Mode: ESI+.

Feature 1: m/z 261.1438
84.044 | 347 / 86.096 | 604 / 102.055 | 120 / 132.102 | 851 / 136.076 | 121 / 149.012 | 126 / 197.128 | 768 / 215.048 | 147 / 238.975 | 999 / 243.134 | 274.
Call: C11H21N2O5+; most likely C11H20N2O5 as [M+H]+. No structure assigned. This scan alone may not settle the call. (p = 0.88). tR 2.5 min.
Assigned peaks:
  84.044 = C4H6NO+ loss of C7H15NO4
  86.096 = C5H12N+ loss of C6H9NO5
  102.055 = C4H8NO2+ loss of C7H13NO3
  132.102 = C6H14NO2+ loss of C5H7NO3
  136.076 = C8H10NO+ loss of C3H11NO4
  197.128 = C10H17N2O2+ loss of CH2O2 + H2O
  243.134 = C11H19N2O4+ loss of H2O
Structure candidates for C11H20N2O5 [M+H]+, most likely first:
  glutamylisoleucine, CCC(C)C(NC(=O)C(N)CCC(=O)O)C(=O)O: 0.06
  gamma-Glu-Ile, CCC(C)C(NC(=O)CCC(N)C(=O)O)C(=O)O: 0.04
  Glu-Leu, CC(C)CC(NC(=O)C(N)CCC(=O)O)C(=O)O: 0.04
  none of these: 0.86

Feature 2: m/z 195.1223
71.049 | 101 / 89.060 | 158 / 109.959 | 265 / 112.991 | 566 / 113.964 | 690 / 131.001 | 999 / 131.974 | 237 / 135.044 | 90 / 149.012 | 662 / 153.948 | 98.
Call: Best ion formula, uncertain: C8H19O5+. Some main peaks are unassigned, so the spectrum may be mixed. tR 2.6 min.

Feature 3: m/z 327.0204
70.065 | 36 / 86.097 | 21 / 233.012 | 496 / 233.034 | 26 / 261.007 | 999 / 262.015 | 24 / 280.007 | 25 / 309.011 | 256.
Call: [M+H]+ of C11H10N4O4S2; best candidate, uncertain: Hirudonucleodisulfide b, CSc1c(C(O)CO)sc2nc3[nH]c(=O)[nH]c(=O)c3nc12. (p = 0.68). tR 2.7 min.
Assigned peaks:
  233.012 = C9H5N4O2S+ loss of C2H6O2S
  309.011 = C11H9N4O3S2+ loss of H2O
Structure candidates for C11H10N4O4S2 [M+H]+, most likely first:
  Hirudonucleodisulfide b, CSc1c(C(O)CO)sc2nc3[nH]c(=O)[nH]c(=O)c3nc12: 0.68
  none of these: 0.32

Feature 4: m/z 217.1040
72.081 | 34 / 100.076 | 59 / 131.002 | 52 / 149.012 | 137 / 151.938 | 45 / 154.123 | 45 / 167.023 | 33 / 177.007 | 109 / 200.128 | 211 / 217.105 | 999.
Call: Low-mass fragments fit 100.076 C5H10NO+. Formula: undetermined. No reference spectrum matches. tR 2.3 min.

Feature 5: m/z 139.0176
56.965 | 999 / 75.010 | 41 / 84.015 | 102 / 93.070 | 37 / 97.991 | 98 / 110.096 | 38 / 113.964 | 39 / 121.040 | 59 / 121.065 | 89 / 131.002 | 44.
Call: Reads as calcium adduct ion (CaC4H7N2O+). (p = 0.92). tR 2.5 min.

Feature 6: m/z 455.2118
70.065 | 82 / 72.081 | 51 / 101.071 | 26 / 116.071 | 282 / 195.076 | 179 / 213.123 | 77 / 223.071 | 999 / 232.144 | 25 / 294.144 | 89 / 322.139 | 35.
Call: Best ion formula, uncertain: C20H31N4O8+. This ion alone may not settle the call. (p = 0.60). tR 2.5 min.
Assigned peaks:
  70.065 = C4H8N+
  72.081 = C4H10N+
  116.071 = C5H10NO2+
  195.076 = C9H11N2O3+
  213.123 = C10H17N2O3+
  223.071 = C10H11N2O4+
  294.144 = C14H20N3O4+ loss of C6H11NO4

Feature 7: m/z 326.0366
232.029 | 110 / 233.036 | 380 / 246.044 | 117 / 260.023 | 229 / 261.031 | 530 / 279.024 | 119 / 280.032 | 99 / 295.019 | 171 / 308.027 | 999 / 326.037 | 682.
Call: [M+H]+ of C11H11N5O3S2, probably Urothion, CSc1c(C(O)CO)sc2nc3nc(N)[nH]c(=O)c3nc12. (p = 0.77). tR 2.6 min.
Assigned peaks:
  232.029 = C9H6N5OS+ loss of C2H6O2S
  233.036 = C9H7N5OS+•
  246.044 = C10H8N5OS+ loss of CH4O2S
  260.023 = C10H6N5O2S+ loss of CH6OS
  261.031 = C10H7N5O2S+•
  279.024 = C10H9N5OS2+•
  280.032 = C10H10N5OS2+ loss of CH2O2
  295.019 = C10H9N5O2S2+•
  308.027 = C11H10N5O2S2+ loss of H2O
  326.037 = precursor
Structure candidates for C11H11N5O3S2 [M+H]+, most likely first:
  Urothion, CSc1c(C(O)CO)sc2nc3nc(N)[nH]c(=O)c3nc12: 0.77
  none of these: 0.23

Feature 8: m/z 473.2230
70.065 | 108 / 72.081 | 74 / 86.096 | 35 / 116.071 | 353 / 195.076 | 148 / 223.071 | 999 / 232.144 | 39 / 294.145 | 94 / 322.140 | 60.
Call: C20H33N4O9+; most likely C20H32N4O9 as [M+H]+. No structure assigned. This scan alone may not settle the call. (p = 0.79). tR 2.5 min.
Assigned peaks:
  70.065 = C4H8N+
  72.081 = C4H10N+
  116.071 = C5H10NO2+
  195.076 = C9H11N2O3+
  223.071 = C10H11N2O4+
  294.145 = C14H20N3O4+ loss of C6H13NO5
  322.140 = C15H20N3O5+ loss of C5H13NO4
Structure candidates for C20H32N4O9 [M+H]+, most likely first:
  CCC(C)C(N)C(=O)N1CCCC1C(=O)NC(CC(=O)O)C(=O)NC(CCC(=O)O)C(=O)O (in silico): 0.06
  CC(C)CC(N)C(=O)N1CCCC1C(=O)NC(CC(=O)O)C(=O)NC(CCC(=O)O)C(=O)O (in silico): 0.05
  none of these: 0.89

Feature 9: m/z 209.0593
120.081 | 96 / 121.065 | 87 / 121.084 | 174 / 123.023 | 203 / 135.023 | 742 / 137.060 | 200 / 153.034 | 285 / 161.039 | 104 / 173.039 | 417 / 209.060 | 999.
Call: Mass differences fit 2 H2O to 173.039. Low-mass fragments fit 121.065 C8H9O+. Formula candidates: C14H9O2+, score 0.89. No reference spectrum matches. tR 2.3 min.

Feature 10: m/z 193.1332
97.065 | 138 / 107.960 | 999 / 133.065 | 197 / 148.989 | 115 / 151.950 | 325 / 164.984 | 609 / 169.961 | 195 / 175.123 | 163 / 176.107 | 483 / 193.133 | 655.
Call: Best ion formula, uncertain: C11H17N2O+. Some main peaks are unassigned, so the spectrum may be mixed. tR 2.5 min.

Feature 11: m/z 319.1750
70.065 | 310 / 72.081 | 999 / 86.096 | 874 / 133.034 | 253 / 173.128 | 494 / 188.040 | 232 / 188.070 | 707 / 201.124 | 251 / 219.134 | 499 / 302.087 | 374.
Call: Best ion formula, uncertain: C16H23N4O3+. (p = 0.54). tR 2.7 min.
Assigned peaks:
  70.065 = C4H8N+
  72.081 = C4H10N+
  86.096 = C5H12N+
  173.128 = C8H17N2O2+ loss of C8H6N2O
  188.070 = C11H10NO2+ loss of C5H13N3O

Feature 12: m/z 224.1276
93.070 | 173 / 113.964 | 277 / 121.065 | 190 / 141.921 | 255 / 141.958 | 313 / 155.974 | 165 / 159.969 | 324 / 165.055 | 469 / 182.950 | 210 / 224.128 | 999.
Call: Best ion formula, uncertain: C12H18NO3+. This scan alone may not settle the call. tR 2.5 min.

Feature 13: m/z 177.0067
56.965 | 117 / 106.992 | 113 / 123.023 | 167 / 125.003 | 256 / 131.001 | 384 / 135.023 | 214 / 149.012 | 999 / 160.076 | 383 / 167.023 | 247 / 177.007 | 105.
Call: Reads as calcium adduct ion (CaC5H8NO2Na+). (p = 0.93). tR 2.5 min.

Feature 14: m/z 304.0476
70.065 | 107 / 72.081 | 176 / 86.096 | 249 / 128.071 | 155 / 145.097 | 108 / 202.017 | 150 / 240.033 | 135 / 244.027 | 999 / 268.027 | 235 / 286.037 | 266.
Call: Best ion formula, uncertain: C11H14NO7S+. (p = 0.74). tR 2.6 min.
Assigned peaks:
  70.065 = C4H8N+
  72.081 = C4H10N+
  128.071 = C6H10NO2+ loss of C5H4O5S
  202.017 = C7H8NO4S+ loss of C4H6O3
  240.033 = C10H10NO4S+ loss of CH2O2 + H2O
  244.027 = C9H10NO5S+ loss of C2H4O2
  268.027 = C11H10NO5S+ loss of 2 H2O
  286.037 = C11H12NO6S+ loss of H2O

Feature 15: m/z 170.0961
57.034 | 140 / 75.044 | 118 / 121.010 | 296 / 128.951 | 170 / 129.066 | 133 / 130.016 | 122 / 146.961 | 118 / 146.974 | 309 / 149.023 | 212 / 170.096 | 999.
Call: Best ion formula, uncertain: C12H12N+. This scan alone may not settle the call. Some main peaks are unassigned, so the spectrum may be mixed. tR 2.4 min.

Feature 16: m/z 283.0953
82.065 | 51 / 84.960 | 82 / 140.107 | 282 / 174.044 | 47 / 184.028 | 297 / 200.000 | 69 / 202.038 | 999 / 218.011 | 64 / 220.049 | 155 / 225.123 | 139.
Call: Reads as calcium adduct ion (CaC11H19N2O4+). (p = 0.77). tR 2.3 min.

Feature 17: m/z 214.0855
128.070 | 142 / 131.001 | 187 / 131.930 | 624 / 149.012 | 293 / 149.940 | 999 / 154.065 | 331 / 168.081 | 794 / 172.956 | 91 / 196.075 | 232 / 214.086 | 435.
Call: Composition C13H12NO2+; not identified further. This scan alone may not settle the call. tR 2.7 min.

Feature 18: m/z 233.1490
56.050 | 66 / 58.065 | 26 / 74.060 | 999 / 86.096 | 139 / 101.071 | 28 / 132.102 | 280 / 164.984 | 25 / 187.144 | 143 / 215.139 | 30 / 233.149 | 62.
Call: C10H21N2O4+; most likely C10H20N2O4 as [M+H]+. No structure assigned. (p = 0.99). tR 2.4 min.
Assigned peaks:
  56.050 = C3H6N+ loss of C7H15NO4
  74.060 = C3H8NO+ loss of C7H13NO3
  86.096 = C5H12N+ loss of C5H9NO4
  132.102 = C6H14NO2+ loss of C4H7NO2
  187.144 = C9H19N2O2+ loss of CH2O2
  233.149 = precursor
Structure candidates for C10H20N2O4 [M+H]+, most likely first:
  Threonylleucine, CC(C)CC(NC(=O)C(N)C(C)O)C(=O)O: 0.30
  Thr-Ile, CCC(C)C(NC(=O)C(N)C(C)O)C(=O)O: 0.10
  none of these: 0.60

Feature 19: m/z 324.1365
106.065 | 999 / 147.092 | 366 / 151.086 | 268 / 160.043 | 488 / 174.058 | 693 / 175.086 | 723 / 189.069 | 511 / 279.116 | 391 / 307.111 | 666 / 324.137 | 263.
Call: [M+H]+ of C15H21N3O3S, probably CC1(C)SC(CNC(=O)C(N)c2ccccc2)NC1C(=O)O. (p = 0.71). tR 2.7 min.
Assigned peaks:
  106.065 = C7H8N+ (*C(N)c1ccccc1)
  147.092 = C9H11N2+ loss of C6H11NO3S
  151.086 = C8H11N2O+ (*NC(=O)C(N)c1ccccc1)
  160.043 = C6H10NO2S+ (*C1NC(C(=O)O)C(C)(C)S1)
  174.058 = C7H12NO2S+ (*CC1NC(C(=O)O)C(C)(C)S1)
  175.086 = C10H11N2O+ loss of C5H11NO2S
  189.069 = C7H13N2O2S+ (*NCC1NC(C(=O)O)C(C)(C)S1)
  279.116 = C14H19N2O2S+ loss of CH3NO
  307.111 = C15H19N2O3S+ loss of NH3
  324.137 = precursor
Structure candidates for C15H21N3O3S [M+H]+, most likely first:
  CC1(C)SC(CNC(=O)C(N)c2ccccc2)NC1C(=O)O: 0.71
  none of these: 0.29

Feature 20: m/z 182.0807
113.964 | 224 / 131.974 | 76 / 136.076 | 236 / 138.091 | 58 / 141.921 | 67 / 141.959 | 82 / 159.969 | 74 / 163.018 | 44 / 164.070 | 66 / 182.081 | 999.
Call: Best ion formula, uncertain: C9H12NO3+. This scan alone may not settle the call. tR 2.6 min.

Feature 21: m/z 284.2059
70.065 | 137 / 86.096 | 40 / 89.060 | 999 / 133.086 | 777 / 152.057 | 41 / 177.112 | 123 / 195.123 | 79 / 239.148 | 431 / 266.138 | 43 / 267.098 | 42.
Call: [M+NH4]+ of C12H26O6; best candidate, uncertain: 3,6,9,12,15-Pentaoxaheptadecan-1-ol, CCOCCOCCOCCOCCOCCO. Class: Organooxygen compounds. (p = 0.53). tR 2.6 min.
Assigned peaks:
  89.060 = C4H9O2+ loss of C8H21NO4
  133.086 = C6H13O3+ loss of C6H17NO3
  195.123 = C8H19O5+ loss of C4H11NO
  239.148 = C10H23O6+ loss of C2H7N
Structure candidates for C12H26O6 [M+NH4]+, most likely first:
  3,6,9,12,15-Pentaoxaheptadecan-1-ol, CCOCCOCCOCCOCCOCCO: 0.53
  none of these: 0.47

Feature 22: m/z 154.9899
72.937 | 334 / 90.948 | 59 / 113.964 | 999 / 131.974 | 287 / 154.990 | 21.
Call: Reads as inorganic or metal-containing ion. (p = 0.80). tR 2.5 min.

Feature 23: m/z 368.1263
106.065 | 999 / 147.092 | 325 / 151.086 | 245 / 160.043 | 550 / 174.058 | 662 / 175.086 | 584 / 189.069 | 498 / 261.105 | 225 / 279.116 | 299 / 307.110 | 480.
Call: Tentatively CC1(C)SC(C(NC(=O)C(N)c2ccccc2)C(=O)O)NC1C(=O)O or a related isomer (C16H21N3O5S, [M+H]+). Class: Carboxylic acids and derivatives. (p = 0.60). tR 2.7 min.
Assigned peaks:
  106.065 = C7H8N+
  147.092 = C9H11N2+
  151.086 = C8H11N2O+
  160.043 = C6H10NO2S+
  174.058 = C7H12NO2S+ loss of C9H10N2O3
  175.086 = C10H11N2O+ loss of C6H11NO4S
  261.105 = C14H17N2OS+ loss of C2H5NO4
  279.116 = C14H19N2O2S+ loss of C2H3NO3
  307.110 = C15H19N2O3S+ loss of CH3NO2
Structure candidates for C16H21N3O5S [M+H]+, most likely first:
  CC1(C)SC(C(NC(=O)C(N)c2ccccc2)C(=O)O)NC1C(=O)O: 0.60
  none of these: 0.40

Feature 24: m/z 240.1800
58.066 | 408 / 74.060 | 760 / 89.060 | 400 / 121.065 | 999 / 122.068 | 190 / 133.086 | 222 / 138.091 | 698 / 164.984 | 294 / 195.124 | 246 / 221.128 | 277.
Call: Composition C10H26NO5+; not identified further. Class: Organooxygen compounds. This scan alone may not settle the call. (p = 0.95). tR 2.4 min.
Assigned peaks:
  89.060 = C4H9O2+ loss of C6H17NO3
  121.065 = C8H9O+ loss of C2H17NO4

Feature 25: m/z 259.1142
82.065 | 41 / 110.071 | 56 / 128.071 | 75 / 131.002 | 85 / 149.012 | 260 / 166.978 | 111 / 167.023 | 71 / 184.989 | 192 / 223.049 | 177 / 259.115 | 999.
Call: Formula: undetermined. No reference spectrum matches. tR 2.6 min.

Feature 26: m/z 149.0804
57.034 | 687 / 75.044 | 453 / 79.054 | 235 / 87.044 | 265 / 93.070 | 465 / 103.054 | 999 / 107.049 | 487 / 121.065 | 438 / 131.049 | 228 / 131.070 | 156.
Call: Best ion formula, uncertain: C6H13O4+. Some main peaks are unassigned, so the spectrum may be mixed. tR 2.3 min.

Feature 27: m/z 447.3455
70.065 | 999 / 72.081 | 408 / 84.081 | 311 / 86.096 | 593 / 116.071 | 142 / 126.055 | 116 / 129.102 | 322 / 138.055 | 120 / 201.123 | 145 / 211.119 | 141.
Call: Low-mass fragments fit 138.055 C7H8NO2+, 129.102 C6H13N2O+, 126.055 C6H8NO2+, 116.071 C5H10NO2+, 86.096 C5H12N+, 84.081 C5H10N+, 72.081 C4H10N+, 70.065 C4H8N+. Formula: undetermined. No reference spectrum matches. tR 2.4 min.

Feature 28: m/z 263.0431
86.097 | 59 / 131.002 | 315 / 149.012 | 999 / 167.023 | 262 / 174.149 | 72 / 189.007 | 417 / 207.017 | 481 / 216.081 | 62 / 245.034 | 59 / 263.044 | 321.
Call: Reads as metal adduct ion. (p = 0.53). tR 2.3 min.

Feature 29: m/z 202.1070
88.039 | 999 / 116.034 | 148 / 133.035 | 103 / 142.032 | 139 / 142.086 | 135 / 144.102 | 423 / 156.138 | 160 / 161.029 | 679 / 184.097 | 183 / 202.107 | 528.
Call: [M+H-H2O]+ of C9H17NO5; best candidate, uncertain: pantothenic acid, CC(C)(CO)C(O)C(=O)NCCC(=O)O. (p = 0.53). tR 2.4 min.
Assigned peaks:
  88.039 = C3H6NO2+ loss of C6H10O2
  116.034 = C4H6NO3+ loss of C5H10O
  142.086 = C7H12NO2+ loss of C2H4O2
  144.102 = C7H14NO2+ loss of C2H2O2
  184.097 = C9H14NO3+ loss of H2O
  202.107 = precursor
Structure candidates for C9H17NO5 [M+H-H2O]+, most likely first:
  pantothenic acid, CC(C)(CO)C(O)C(=O)NCCC(=O)O: 0.53
  none of these: 0.47

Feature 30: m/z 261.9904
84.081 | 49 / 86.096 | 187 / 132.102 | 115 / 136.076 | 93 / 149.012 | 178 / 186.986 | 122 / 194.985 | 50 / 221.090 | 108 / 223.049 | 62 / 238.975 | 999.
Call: Formula: undetermined. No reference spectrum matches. tR 2.5 min.

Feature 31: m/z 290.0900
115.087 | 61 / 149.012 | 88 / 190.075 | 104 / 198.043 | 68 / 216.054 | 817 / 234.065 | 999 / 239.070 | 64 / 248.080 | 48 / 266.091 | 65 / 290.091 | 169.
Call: Reads as metal adduct ion. (p = 0.53). tR 2.8 min.

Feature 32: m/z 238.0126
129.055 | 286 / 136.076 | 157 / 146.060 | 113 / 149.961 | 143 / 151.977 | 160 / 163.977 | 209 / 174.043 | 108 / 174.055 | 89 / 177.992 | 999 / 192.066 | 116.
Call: Reads as inorganic or metal-containing ion. (p = 0.80). tR 2.3 min.

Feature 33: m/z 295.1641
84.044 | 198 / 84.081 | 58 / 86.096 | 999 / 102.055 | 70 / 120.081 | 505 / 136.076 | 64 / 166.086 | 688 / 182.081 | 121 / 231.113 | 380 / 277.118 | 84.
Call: Tentatively H-Leu-Tyr-OH, CC(C)CC(N)C(=O)NC(Cc1ccc(O)cc1)C(=O)O or a related isomer (C15H22N2O4, [M+H]+). (p = 0.55). tR 2.7 min.
Assigned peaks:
  84.044 = C4H6NO+
  84.081 = C5H10N+
  86.096 = C5H12N+
  102.055 = C4H8NO2+ loss of C11H15NO2
  120.081 = C8H10N+ loss of C7H13NO4
  136.076 = C8H10NO+ loss of C7H13NO3
  166.086 = C9H12NO2+ loss of C6H11NO2
  182.081 = C9H12NO3+ loss of C6H11NO
  231.113 = C13H15N2O2+ loss of C2H8O2
Structure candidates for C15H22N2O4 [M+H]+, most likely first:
  H-Leu-Tyr-OH, CC(C)CC(N)C(=O)NC(Cc1ccc(O)cc1)C(=O)O: 0.55
  Ile-Tyr, CCC(C)C(N)C(=O)NC(Cc1ccc(O)cc1)C(=O)O: 0.11
  none of these: 0.34

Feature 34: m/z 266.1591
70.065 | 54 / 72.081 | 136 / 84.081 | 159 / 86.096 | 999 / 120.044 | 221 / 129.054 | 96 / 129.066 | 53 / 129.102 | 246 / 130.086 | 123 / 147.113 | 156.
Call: Best ion formula, uncertain: C11H24NO6+. This ion alone may not settle the call. (p = 0.72). tR 2.5 min.
Assigned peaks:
  70.065 = C4H8N+ loss of C7H16O6
  72.081 = C4H10N+ loss of C7H14O6
  84.081 = C5H10N+ loss of C6H14O6
  86.096 = C5H12N+ loss of C6H12O6
  120.044 = C7H6NO+ loss of C4H18O5
  129.054 = C6H9O3+ loss of C5H15NO3
  130.086 = C6H12NO2+ loss of C5H12O4

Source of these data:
Organism or sample type: Panthera pardus
MS platform: Q Exactive
Study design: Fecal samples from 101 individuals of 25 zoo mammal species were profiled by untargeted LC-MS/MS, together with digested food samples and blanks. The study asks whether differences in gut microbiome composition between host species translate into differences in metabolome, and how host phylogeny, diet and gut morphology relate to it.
Method: LC-MS/MS, Q Exactive, DDA
Material: feces
Extract: 50% methanol
Dataset: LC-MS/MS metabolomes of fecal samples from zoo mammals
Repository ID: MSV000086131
